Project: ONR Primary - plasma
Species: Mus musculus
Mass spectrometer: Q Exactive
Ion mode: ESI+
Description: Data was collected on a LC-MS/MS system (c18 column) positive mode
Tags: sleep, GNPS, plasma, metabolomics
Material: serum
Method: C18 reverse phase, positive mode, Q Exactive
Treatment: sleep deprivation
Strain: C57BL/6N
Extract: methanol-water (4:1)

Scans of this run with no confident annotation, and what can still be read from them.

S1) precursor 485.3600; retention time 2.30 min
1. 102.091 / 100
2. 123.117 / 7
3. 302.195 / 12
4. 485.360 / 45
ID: Tentatively CC1(C)CC(OC(=O)CCC(=O)OC2CC(C)(C)N(CCO)C(C)(C)C2)CC(C)(C)N1CCO or a related isomer (C26H48N2O6, [M+H]+). Estimated probability 0.52.
Ranked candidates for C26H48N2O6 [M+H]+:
  0.42 CC1(C)CC(OC(=O)CCC(=O)OC2CC(C)(C)N(CCO)C(C)(C)C2)CC(C)(C)N1CCO
  0.04 CCON1C(C)(C)CC(OC(=O)CCC(=O)OC2CC(C)(C)N(OCC)C(C)(C)C2)CC1(C)C
  0.54 not listed
Peaks:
  102.091: C5H12NO+
  123.117: C9H15+
  302.195: C15H28NO5+ (C11H21NO lost)
  485.360: C26H49N2O6+ precursor

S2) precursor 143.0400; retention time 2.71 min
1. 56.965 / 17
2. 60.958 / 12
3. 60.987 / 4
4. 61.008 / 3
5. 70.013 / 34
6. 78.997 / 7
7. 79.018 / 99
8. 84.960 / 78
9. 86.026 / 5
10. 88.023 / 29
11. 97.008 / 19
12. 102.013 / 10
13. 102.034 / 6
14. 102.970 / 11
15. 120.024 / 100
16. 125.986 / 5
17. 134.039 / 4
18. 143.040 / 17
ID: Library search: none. Formula: undetermined.

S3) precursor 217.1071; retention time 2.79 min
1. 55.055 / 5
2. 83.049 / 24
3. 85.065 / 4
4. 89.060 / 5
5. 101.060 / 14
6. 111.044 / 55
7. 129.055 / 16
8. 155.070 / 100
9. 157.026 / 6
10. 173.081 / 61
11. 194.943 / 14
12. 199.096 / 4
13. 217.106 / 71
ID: [M+H]+ of C10H16O5; best candidate, uncertain: Lactone G (AA-DEG), O=C1CCCCC(=O)OCCOCCO1. Estimated probability 0.62.
Ranked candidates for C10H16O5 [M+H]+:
  0.62 Lactone G (AA-DEG), O=C1CCCCC(=O)OCCOCCO1
  0.38 not listed
Peaks:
  55.055: C4H7+ (C6H10O5 lost)
  83.049: C5H7O+ (C5H10O4 lost)
  89.060: C4H9O2+ (C6H8O3 lost)
  101.060: C5H9O2+ (C5H8O3 lost)
  111.044: C6H7O2+ (C4H10O3 lost)
  129.055: C6H9O3+ (C4H8O2 lost)
  155.070: C8H11O3+ (C2H6O2 lost)
  173.081: C8H13O4+ (C2H4O lost)
  217.106: C10H17O5+ precursor

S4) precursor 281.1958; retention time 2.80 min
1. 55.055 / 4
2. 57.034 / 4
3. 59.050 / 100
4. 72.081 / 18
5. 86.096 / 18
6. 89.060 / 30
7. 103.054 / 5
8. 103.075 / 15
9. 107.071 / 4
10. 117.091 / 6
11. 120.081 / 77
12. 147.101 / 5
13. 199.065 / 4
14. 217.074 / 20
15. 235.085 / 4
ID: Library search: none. Formula: undetermined. By mass alone: 120.081 C8H10N+, 117.091 C6H13O2+, 103.075 C5H11O2+, 89.060 C4H9O2+, 86.096 C5H12N+, 72.081 C4H10N+, 59.050 C3H7O+. Often a marker: 120.081 (phenylalanine immonium), 89.060 (polyethylene glycol unit), 86.096 (leucine or isoleucine immonium); isomers are possible.

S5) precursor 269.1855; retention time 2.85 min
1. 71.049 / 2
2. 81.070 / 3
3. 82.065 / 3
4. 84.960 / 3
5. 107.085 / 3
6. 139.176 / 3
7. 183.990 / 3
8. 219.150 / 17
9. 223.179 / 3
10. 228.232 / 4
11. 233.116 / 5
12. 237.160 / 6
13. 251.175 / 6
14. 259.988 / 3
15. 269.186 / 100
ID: Tentative composition C14H25N2O3+. Estimated probability 0.86.
Peaks:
  71.049: C4H7O+ (C10H18N2O2 lost)
  81.070: C6H9+ (C8H16N2O3 lost)
  82.065: C5H8N+ (C9H17NO3 lost)
  107.085: C8H11+ (C6H14N2O3 lost)
  219.150: C13H19N2O+ (CH6O2 lost)
  237.160: C13H21N2O2+ (CH4O lost)
  251.175: C14H23N2O2+ (H2O lost)
  269.186: C14H25N2O3+ precursor

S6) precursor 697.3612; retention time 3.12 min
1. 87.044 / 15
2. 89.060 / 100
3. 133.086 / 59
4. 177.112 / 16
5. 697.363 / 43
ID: Tentative composition C30H58NaO16+. Another ion of the same compound would help confirm this. Estimated probability 0.71.
Peaks:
  87.044: C4H7O2+
  89.060: C4H9O2+
  133.086: C6H13O3+
  177.112: C8H17O4+
  697.363: C30H58NaO16+ precursor

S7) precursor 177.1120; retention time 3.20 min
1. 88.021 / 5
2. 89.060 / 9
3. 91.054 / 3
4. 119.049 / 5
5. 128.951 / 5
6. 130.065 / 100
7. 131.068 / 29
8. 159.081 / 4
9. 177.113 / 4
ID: Ion formula C8H17O4+; adduct and structure open. A better scan would help confirm this. Much of the strong signal is not assigned to this ion.

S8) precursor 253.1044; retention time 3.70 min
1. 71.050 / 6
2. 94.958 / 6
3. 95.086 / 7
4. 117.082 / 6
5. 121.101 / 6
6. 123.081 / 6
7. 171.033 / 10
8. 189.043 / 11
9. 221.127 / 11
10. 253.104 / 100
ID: Ion formula C11H18NaO5+; adduct and structure open. Another ion of the same compound would help confirm this.

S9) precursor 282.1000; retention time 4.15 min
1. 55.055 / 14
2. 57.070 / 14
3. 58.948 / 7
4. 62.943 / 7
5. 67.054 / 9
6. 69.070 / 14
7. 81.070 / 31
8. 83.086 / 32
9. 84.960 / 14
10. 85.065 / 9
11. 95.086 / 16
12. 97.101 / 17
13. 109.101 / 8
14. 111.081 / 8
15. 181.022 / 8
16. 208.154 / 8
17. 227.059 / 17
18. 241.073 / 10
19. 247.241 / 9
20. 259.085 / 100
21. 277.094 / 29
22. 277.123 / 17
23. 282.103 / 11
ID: Likely metal adduct ion. A better scan would help confirm this. Estimated probability 0.69.

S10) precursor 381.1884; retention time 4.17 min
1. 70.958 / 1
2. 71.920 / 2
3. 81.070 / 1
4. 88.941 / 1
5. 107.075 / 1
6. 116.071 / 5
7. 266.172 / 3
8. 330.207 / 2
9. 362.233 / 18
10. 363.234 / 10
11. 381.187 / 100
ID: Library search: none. Formula: undetermined. By mass alone: 116.071 C5H10NO2+, 81.070 C6H9+.

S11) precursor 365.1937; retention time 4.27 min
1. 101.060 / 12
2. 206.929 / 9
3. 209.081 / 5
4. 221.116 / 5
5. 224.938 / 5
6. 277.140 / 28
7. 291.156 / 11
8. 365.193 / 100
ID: Tentative composition C18H30NaO6+. Estimated probability 0.66.
Peaks:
  101.060: C5H9O2+
  209.081: C11H13O4+ (C7H17NaO2 lost)
  221.116: C11H18NaO3+ (C7H12O3 lost)
  277.140: C14H22NaO4+ (C4H8O2 lost)
  291.156: C15H24NaO4+ (C3H6O2 lost)
  365.193: C18H30NaO6+ precursor

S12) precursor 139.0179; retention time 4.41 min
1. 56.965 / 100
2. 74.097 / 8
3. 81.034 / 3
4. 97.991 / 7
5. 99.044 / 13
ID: Likely inorganic or metal-containing ion. Estimated probability 0.80.

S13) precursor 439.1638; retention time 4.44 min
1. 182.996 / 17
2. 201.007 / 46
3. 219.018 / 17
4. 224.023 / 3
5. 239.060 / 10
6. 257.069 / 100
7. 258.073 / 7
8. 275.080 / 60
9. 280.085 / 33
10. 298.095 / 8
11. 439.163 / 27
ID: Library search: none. Candidate ion formulas, none certain: C19H27N4O6S+, score 0.21.

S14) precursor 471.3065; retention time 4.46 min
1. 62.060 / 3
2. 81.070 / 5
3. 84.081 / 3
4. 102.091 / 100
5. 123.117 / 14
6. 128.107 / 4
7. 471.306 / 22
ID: Tentative composition C24H43N2O7+. Estimated probability 0.80.
Peaks:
  81.070: C6H9+
  102.091: C5H12NO+
  123.117: C9H15+
  128.107: C7H14NO+
  471.306: C24H43N2O7+ precursor

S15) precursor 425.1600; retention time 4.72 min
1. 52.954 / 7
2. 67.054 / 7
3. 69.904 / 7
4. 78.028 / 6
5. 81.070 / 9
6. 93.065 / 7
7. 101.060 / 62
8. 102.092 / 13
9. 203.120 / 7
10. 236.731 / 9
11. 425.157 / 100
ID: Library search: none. Formula: undetermined. By mass alone: 102.092 C5H12NO+, 101.060 C5H9O2+, 81.070 C6H9+, 67.054 C5H7+.
